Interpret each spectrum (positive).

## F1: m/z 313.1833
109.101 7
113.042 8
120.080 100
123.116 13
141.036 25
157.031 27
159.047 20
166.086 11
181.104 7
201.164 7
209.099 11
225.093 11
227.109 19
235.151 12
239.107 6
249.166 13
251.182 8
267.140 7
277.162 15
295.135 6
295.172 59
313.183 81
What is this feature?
Precursor loses H2O to 295.172, 2 H2O to 277.162, CH2O2 + H2O to 249.166. Small ions: 123.116 C9H15+, 109.101 C8H13+. Observed at 3.9 min.

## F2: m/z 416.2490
89.059 25 C4H9O2+
117.054 100 C5H9O3+
133.085 29 C6H13O3+
161.080 13 C7H13O4+
177.111 6 C8H17O4+
Annotation?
[M+NH4]+ of C17H34O10, probably COC(=O)COCCOCCOCCOCCOCCOCCOCCO. Class: Carboxylic acids and derivatives. Estimated probability 0.70. Observed at 3.9 min.
Structure candidates for C17H34O10 [M+NH4]+, most likely first: 0.70 COC(=O)COCCOCCOCCOCCOCCOCCOCCO; 0.04 O=C(O)CCOCCOCCOCCOCCOCCOCCOCCO; 0.26 other

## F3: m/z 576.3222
87.043 7 C4H7O2+
89.059 8 C4H9O2+
103.038 100 C4H7O3+
103.075 8 C5H11O2+
104.042 12
131.070 6 C6H11O3+
133.085 14 C6H13O3+
147.065 18 C6H11O4+
147.101 4 C7H15O3+
163.096 6 C7H15O4+
175.096 4
177.111 3
191.092 3
207.122 6 C9H19O5+
235.116 6 C10H19O6+
Annotation?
[M+NH4]+ of C24H46O14; a weak lead is COC(=O)CCOCCOCCOCCOCCOCCOCCOCCOCCOCCOCC(=O)O or something close to it. Class: Carboxylic acids and derivatives. Estimated probability 0.50. Observed at 4.0 min.
Structure candidates for C24H46O14 [M+NH4]+, most likely first: 0.27 COC(=O)CCOCCOCCOCCOCCOCCOCCOCCOCCOCCOCC(=O)O; 0.14 O=CCOCCOCCOCCOCCOCCOCCOCCOCCOCCOCCOCC(=O)O; 0.14 CC(=O)OCCOCCOCCOCCOCCOCCOCCOCCOCCOCCOCC(=O)O; 0.04 COC(=O)COCCOCCOCCOCCOCCOCCOCCOCCOCCOCC(=O)OC; 0.41 other

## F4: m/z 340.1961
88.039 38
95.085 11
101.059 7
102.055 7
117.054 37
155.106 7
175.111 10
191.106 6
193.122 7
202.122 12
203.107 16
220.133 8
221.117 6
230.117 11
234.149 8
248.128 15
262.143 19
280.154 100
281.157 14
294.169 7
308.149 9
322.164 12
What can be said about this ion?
Ion formula probably C14H30NO8+. A better scan would help confirm this. Observed at 4.0 min.

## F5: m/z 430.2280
59.049 3
103.038 41 C4H7O3+
103.075 7 C5H11O2+
117.054 100 C5H9O3+
133.085 3
147.065 6 C6H11O4+
161.080 13 C7H13O4+
Identity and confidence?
[M+NH4]+ of C17H32O11, probably COC(=O)COCCOCCOCCOCCOCCOCCOCC(=O)O. Class: Carboxylic acids and derivatives. Estimated probability 0.74. Observed at 4.0 min.
Structure candidates for C17H32O11 [M+NH4]+, most likely first: 0.74 COC(=O)COCCOCCOCCOCCOCCOCCOCC(=O)O; 0.26 other

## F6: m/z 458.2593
103.038 41 C4H7O3+
103.075 7 C5H11O2+
104.042 3
117.054 100 C5H9O3+
118.057 10
133.085 4 C6H13O3+
147.065 7 C6H11O4+
147.101 4
161.080 16 C7H13O4+
Best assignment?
[M+NH4]+ of C19H36O11; a weak lead is COC(=O)CCOCCOCCOCCOCCOCCOCCOCC(=O)OC or something close to it. Class: Carboxylic acids and derivatives. Estimated probability 0.51. Observed at 4.0 min.
Structure candidates, most likely first: 0.34 COC(=O)CCOCCOCCOCCOCCOCCOCCOCC(=O)OC as [M+NH4]+; 0.16 NOCCOCCOCCOCCOCCOCCOCCOCCOCCC(=O)O as [M+H]+; 0.03 COC(=O)CCOCCOCCOCCOCCOCCOCCOCCC(=O)O as [M+NH4]+; 0.47 other

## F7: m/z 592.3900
87.044 9 C4H7O2+
89.059 95 C4H9O2+
107.070 7 C4H11O3+
117.054 3
131.070 7 C6H11O3+
133.085 100 C6H13O3+
134.088 5
177.112 22 C8H17O4+
What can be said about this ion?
C26H58NO13+; most likely C26H54O13 as [M+NH4]+. No structure assigned. Class: Organooxygen compounds. Estimated probability 0.77. Observed at 4.0 min.
Structure candidates for C26H54O13 [M+NH4]+, most likely first: 0.43 CCOCCOCCOCCOCCOCCOCCOCCOCCOCCOCCOCCOCCO; 0.05 OCCOCCOCCOCCOCCOCCCCOCCOCCOCCOCCOCCOCCO; 0.52 other

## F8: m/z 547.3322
87.044 17 C4H7O2+
89.059 100 C4H9O2+
107.070 8 C4H11O3+
125.024 3
131.070 4
133.086 85 C6H13O3+
134.090 5
177.112 10 C8H17O4+
Which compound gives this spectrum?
[M+H]+ of C24H50O13, probably dodecaethylene glycol, OCCOCCOCCOCCOCCOCCOCCOCCOCCOCCOCCOCCO. Class: Organooxygen compounds. Estimated probability 0.83. Observed at 4.0 min.
Structure candidates for C24H50O13 [M+H]+, most likely first: 0.83 dodecaethylene glycol, OCCOCCOCCOCCOCCOCCOCCOCCOCCOCCOCCOCCO; 0.17 other

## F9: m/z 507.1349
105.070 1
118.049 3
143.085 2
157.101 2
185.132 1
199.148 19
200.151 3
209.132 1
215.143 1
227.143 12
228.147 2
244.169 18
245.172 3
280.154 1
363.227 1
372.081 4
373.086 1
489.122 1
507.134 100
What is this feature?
Small ions: 157.101 C12H13+, 143.085 C11H11+, 118.049 C4H8NO3+. Observed at 4.0 min.

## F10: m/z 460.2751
59.049 3
89.059 27 C4H9O2+
117.054 100 C5H9O3+
133.085 29 C6H13O3+
161.080 13 C7H13O4+
177.112 6 C8H17O4+
Identity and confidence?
[M+NH4]+ of C19H38O11, probably COC(=O)COCCOCCOCCOCCOCCOCCOCCOCCO. Class: Carboxylic acids and derivatives. Estimated probability 0.74. Observed at 4.1 min.
Structure candidates for C19H38O11 [M+NH4]+, most likely first: 0.74 COC(=O)COCCOCCOCCOCCOCCOCCOCCOCCO; 0.05 O=C(O)CCOCCOCCOCCOCCOCCOCCOCCOCCO; 0.21 other

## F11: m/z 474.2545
59.049 4 C3H7O+
87.044 3
89.059 4 C4H9O2+
103.039 47 C4H7O3+
103.075 6 C5H11O2+
117.054 100 C5H9O3+
118.057 5
133.086 5 C6H13O3+
147.065 7 C6H11O4+
161.081 13 C7H13O4+
What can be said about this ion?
[M+NH4]+ of C19H36O12, probably COC(=O)COCCOCCOCCOCCOCCOCCOCCOCC(=O)O. Class: Carboxylic acids and derivatives. Estimated probability 0.72. Observed at 4.2 min.
Structure candidates for C19H36O12 [M+NH4]+, most likely first: 0.72 COC(=O)COCCOCCOCCOCCOCCOCCOCCOCC(=O)O; 0.28 other

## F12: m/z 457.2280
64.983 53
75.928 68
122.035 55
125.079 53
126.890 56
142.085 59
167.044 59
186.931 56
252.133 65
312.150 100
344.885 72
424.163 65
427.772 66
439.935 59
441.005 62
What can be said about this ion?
Ion formula probably C19H37O12+. A better scan would help confirm this. Observed at 4.2 min.

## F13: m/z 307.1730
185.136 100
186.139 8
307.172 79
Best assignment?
Ranked ion formulas (unconfirmed): C18H27O2S+, score 0.69. Top candidate: [M+H]+ of C18H26O2S. Observed at 4.3 min.

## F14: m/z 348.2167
235.107 1
316.190 8 C19H26NO3+
348.216 100 C20H30NO4+ precursor
Which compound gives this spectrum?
C20H30NO4+; most likely C20H29NO4 as [M+H]+. No structure assigned. Estimated probability 0.74. Observed at 4.3 min.

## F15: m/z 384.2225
117.054 100 C5H9O3+
118.057 4
161.080 10 C7H13O4+
339.164 3
384.219 23 C16H34NO9+ precursor
Which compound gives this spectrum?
[M+NH4]+ of C16H30O9; best candidate, uncertain: CCOC(=O)CCOCCOCCOCCOCCOCC(=O)OC. Class: Carboxylic acids and derivatives. Estimated probability 0.63. Observed at 4.3 min.
Structure candidates for C16H30O9 [M+NH4]+, most likely first: 0.63 CCOC(=O)CCOCCOCCOCCOCCOCC(=O)OC; 0.37 other

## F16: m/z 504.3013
59.049 4
87.044 4
89.059 28 C4H9O2+
117.054 100 C5H9O3+
118.057 5
133.086 29 C6H13O3+
161.080 12 C7H13O4+
177.112 7 C8H17O4+
Annotation?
[M+NH4]+ of C21H42O12, probably COC(=O)COCCOCCOCCOCCOCCOCCOCCOCCOCCO. Class: Carboxylic acids and derivatives. Estimated probability 0.79. Observed at 4.3 min.
Structure candidates for C21H42O12 [M+NH4]+, most likely first: 0.79 COC(=O)COCCOCCOCCOCCOCCOCCOCCOCCOCCO; 0.21 other

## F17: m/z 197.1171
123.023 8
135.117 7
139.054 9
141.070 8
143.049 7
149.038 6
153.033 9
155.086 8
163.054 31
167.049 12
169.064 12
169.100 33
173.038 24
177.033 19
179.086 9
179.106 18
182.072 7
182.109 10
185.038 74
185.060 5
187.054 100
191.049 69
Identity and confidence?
Ion formula C11H17O3+; adduct and structure open. A better scan would help confirm this. Observed at 4.3 min.

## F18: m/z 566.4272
114.091 2
209.164 16 C12H21N2O+
226.191 3
228.157 6
321.266 2
322.248 23 C18H32N3O2+
339.271 5
340.259 3
341.244 7
435.331 25 C24H43N4O3+
453.342 12 C24H45N4O4+
548.415 69 C30H54N5O4+
566.424 100 C30H56N5O5+ precursor
Best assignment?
[M+H]+ of C30H55N5O5; best candidate, uncertain: O=C1CCCCCNC(=O)CCCCCNC(=O)CCCCCNC(=O)CCCCCNC(=O)CCCCCN1. Estimated probability 0.56. Observed at 4.3 min.
Structure candidates for C30H55N5O5 [M+H]+, most likely first: 0.56 O=C1CCCCCNC(=O)CCCCCNC(=O)CCCCCNC(=O)CCCCCNC(=O)CCCCCN1; 0.44 other

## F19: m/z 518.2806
59.049 4 C3H7O+
87.044 4
89.059 5 C4H9O2+
103.039 48 C4H7O3+
103.075 5 C5H11O2+
117.054 100 C5H9O3+
118.058 5
131.070 3
133.086 6 C6H13O3+
147.065 7 C6H11O4+
161.081 13 C7H13O4+
What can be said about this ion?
[M+NH4]+ of C21H40O13; best candidate, uncertain: COC(=O)COCCOCCOCCOCCOCCOCCOCCOCCOCC(=O)O. Class: Carboxylic acids and derivatives. Estimated probability 0.67. Observed at 4.4 min.
Structure candidates for C21H40O13 [M+NH4]+, most likely first: 0.67 COC(=O)COCCOCCOCCOCCOCCOCCOCCOCCOCC(=O)O; 0.33 other

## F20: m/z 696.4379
87.044 17 C4H7O2+
89.059 100 C4H9O2+
107.070 6 C4H11O3+
131.070 6 C6H11O3+
133.086 89 C6H13O3+
175.096 3
177.112 19 C8H17O4+
Identity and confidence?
[M+NH4]+ of C30H62O16, probably HO-PEG15-OH, OCCOCCOCCOCCOCCOCCOCCOCCOCCOCCOCCOCCOCCOCCOCCO. Class: Organooxygen compounds. Estimated probability 0.89. Observed at 4.4 min.
Structure candidates for C30H62O16 [M+NH4]+, most likely first: 0.89 HO-PEG15-OH, OCCOCCOCCOCCOCCOCCOCCOCCOCCOCCOCCOCCOCCOCCOCCO; 0.11 other

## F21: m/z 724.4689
87.044 16 C4H7O2+
89.059 100 C4H9O2+
103.038 3
107.070 7 C4H11O3+
117.054 4
131.070 7 C6H11O3+
133.086 92 C6H13O3+
177.112 18 C8H17O4+
Identity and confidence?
Ion formula probably C32H70NO16+. Estimated probability 0.59. Observed at 4.4 min.
Structure candidates for C32H66O16 [M+NH4]+, most likely first: 0.11 OCCOCCOCCOCCOCCOCCOCCOCCCCOCCOCCOCCOCCOCCOCCOCCO (in silico); 0.04 CCOCCOCCOCCOCCOCCOCCOCCOCCOCCOCCOCCOCCOCCOCCOCCO; 0.85 other

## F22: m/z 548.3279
59.049 4
87.044 7 C4H7O2+
89.059 42 C4H9O2+
117.054 100 C5H9O3+
131.070 4
133.086 42 C6H13O3+
161.080 12 C7H13O4+
177.112 9 C8H17O4+
184.074 3
456.172 3
530.167 4
530.212 5
What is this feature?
[M+NH4]+ of C23H46O13, probably COC(=O)COCCOCCOCCOCCOCCOCCOCCOCCOCCOCCO. Estimated probability 0.71. Observed at 4.5 min.
Structure candidates for C23H46O13 [M+NH4]+, most likely first: 0.71 COC(=O)COCCOCCOCCOCCOCCOCCOCCOCCOCCOCCO; 0.04 O=C(O)CCOCCOCCOCCOCCOCCOCCOCCOCCOCCOCCO; 0.25 other

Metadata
Source given for the study: environmental samples
Instrument: LTQ Orbitrap Elite
Sample metadata: material: seawater or river water; method: LC-MS/MS positive mode, LTQ Orbitrap Elite; latitude and longitude as deposited: 32.54 N, 117.13 W; extract: PPL solid-phase extraction; site: Border Field; setting: surf zone
Dataset: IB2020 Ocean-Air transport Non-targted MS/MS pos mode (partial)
Keywords: Non-targted MS/MS, DOM, Aerosols, Anthropogenic pollution
